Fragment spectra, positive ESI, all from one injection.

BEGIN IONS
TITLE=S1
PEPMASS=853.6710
117.089 8
199.168 15 C12H23O2+
283.263 56 C18H35O2+
284.266 45
309.279 18 C20H37O2+
311.294 76 C20H39O2+
312.295 42
849.722 34
850.722 10
853.671 999 C48H94NaO10+ precursor
END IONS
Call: [M+Na]+ of C48H94O10; a weak lead is CCCCCCCCCCCCCCCCCC(=O)OCCOCCOCCOCCOCCOCCOCCOC(=O)CCCCCCCCCCCCCCC or something close to it. This ion alone may not settle the call. Retention time: 480 s.

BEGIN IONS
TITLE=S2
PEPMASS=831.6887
97.101 12
255.234 10
283.263 999 C18H35O2+
284.266 166
285.270 25
311.295 951 C20H39O2+
312.297 184
313.300 26
829.595 13
END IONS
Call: Ion formula probably C48H95O10+. This ion alone may not settle the call. Retention time: 482 s.

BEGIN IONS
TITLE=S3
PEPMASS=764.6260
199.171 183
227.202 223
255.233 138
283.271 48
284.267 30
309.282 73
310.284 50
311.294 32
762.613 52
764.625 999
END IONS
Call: No annotation. Retention time: 487 s.

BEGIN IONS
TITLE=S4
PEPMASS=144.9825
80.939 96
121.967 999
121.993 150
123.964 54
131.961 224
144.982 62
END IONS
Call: Likely inorganic or metal-containing ion. Retention time: 508 s.

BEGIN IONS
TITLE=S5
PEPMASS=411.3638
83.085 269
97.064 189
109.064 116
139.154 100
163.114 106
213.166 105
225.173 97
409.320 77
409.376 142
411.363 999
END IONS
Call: Ion formula probably C29H47O+. A better scan would help confirm this. Retention time: 540 s.

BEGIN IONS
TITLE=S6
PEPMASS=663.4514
251.047 262 C12H12O4P+
327.079 754
383.139 540 C22H24O4P+
439.206 999
440.208 292
495.267 871 C30H40O4P+
551.326 348 C34H48O4P+
607.394 787
608.392 297
663.452 879 C42H64O4P+ precursor
END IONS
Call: Likely Tris(2,4-di-tert-butylphenyl)phosphate, CC(C)(C)c1ccc(OP(=O)(Oc2ccc(C(C)(C)C)cc2C(C)(C)C)Oc2ccc(C(C)(C)C)cc2C(C)(C)C)c(C(C)(C)C)c1 (C42H63O4P, [M+H]+). Retention time: 553 s.
Ranked candidates for C42H63O4P [M+H]+: Tris(2,4-di-tert-butylphenyl)phosphate, CC(C)(C)c1ccc(OP(=O)(Oc2ccc(C(C)(C)C)cc2C(C)(C)C)Oc2ccc(C(C)(C)C)cc2C(C)(C)C)c(C(C)(C)C)c1: 0.80; other: 0.20

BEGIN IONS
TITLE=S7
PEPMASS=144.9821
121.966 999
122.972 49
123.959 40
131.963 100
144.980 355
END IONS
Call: Likely inorganic or metal-containing ion. Retention time: 564 s.

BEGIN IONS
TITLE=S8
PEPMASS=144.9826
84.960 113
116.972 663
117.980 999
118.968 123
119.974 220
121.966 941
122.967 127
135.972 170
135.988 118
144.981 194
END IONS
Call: Likely inorganic or metal-containing ion. Retention time: 615 s.

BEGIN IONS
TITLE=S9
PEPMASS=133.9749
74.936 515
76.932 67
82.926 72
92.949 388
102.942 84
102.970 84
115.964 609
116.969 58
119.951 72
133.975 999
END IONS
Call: Likely inorganic or metal-containing ion. Retention time: 616 s.

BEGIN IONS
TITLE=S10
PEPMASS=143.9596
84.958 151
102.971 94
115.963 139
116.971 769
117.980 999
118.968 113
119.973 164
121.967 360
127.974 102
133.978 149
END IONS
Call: Likely inorganic or metal-containing ion. Retention time: 616 s.

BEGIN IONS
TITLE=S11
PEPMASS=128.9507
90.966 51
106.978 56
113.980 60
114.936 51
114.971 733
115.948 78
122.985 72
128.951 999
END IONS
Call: Ion formula probably C2H3Cl2O2+. A better scan would help confirm this. Retention time: 625 s.

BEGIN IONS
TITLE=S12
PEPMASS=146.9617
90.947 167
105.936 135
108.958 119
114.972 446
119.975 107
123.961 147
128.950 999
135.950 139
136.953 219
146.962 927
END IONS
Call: Likely inorganic or metal-containing ion. Retention time: 625 s.

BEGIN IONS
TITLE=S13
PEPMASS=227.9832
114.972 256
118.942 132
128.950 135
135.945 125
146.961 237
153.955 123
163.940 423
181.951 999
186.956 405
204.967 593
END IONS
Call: Likely inorganic or metal-containing ion. Retention time: 627 s.

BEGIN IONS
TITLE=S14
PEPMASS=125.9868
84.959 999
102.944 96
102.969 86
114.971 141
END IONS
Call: Likely inorganic or metal-containing ion. Retention time: 634 s.

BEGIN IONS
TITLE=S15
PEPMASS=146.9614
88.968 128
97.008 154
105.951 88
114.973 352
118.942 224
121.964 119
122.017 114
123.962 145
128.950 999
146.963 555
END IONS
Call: Likely inorganic or metal-containing ion. Retention time: 658 s.

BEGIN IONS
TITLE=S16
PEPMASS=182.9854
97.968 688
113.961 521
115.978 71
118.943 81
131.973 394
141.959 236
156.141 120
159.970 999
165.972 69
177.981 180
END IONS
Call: Likely inorganic or metal-containing ion. Retention time: 678 s.

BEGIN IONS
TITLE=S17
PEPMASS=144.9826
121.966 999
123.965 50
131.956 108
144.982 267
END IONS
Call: Likely inorganic or metal-containing ion. Retention time: 701 s.

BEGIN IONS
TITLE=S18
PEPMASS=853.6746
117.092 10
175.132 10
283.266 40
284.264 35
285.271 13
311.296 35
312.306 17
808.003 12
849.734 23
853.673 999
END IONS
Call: Ion formula C48H94NaO10+; adduct and structure open. This ion alone may not settle the call. Retention time: 721 s.

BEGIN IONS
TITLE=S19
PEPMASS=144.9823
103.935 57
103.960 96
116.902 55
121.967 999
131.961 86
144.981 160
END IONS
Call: Likely iron adduct ion: FeC3H7NO2+. Retention time: 731 s.

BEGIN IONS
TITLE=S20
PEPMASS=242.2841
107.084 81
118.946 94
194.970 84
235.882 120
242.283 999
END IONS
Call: Ion formula C16H36N+; adduct and structure open. Retention time: 746 s.

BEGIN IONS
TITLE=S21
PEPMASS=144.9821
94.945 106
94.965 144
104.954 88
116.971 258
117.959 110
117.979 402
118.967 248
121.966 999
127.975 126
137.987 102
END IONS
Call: Likely inorganic or metal-containing ion. Retention time: 766 s.

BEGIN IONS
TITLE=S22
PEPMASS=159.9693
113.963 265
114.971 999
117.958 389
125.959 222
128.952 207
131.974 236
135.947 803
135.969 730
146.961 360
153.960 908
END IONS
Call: Likely inorganic or metal-containing ion. Retention time: 766 s.

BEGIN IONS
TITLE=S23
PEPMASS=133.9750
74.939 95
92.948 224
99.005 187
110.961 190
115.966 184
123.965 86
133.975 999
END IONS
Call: Likely inorganic or metal-containing ion. Retention time: 767 s.

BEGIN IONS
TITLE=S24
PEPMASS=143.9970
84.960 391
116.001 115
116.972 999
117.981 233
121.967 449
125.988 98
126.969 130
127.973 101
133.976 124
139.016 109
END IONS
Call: Likely inorganic or metal-containing ion. Retention time: 769 s.

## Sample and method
Organism or sample type: Homo sapiens
Acquired on: maXis
Sample: method: maXis QTOF LC-MS
Title: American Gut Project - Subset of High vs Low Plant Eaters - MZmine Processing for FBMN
